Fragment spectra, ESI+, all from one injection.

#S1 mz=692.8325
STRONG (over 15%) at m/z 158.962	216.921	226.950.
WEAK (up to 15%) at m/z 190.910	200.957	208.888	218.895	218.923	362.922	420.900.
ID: Reads as inorganic or metal-containing ion. Estimated probability 0.80. tR 9.5 min.

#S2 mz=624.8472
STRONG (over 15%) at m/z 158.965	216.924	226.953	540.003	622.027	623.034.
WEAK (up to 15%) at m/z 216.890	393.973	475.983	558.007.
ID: Reads as inorganic or metal-containing ion. This scan alone may not settle the call. Estimated probability 0.78. tR 9.6 min.

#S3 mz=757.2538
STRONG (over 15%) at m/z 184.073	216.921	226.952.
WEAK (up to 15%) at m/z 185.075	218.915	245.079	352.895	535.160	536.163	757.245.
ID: Reads as siloxane background ion. This scan alone may not settle the call. Estimated probability 0.93. tR 9.6 min.

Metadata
Source given for the study: animalia
Acquired on: maXis
Preparation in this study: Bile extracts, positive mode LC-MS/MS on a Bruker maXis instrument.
Method: positive mode LC-MS/MS, maXis
Material: bile
Study: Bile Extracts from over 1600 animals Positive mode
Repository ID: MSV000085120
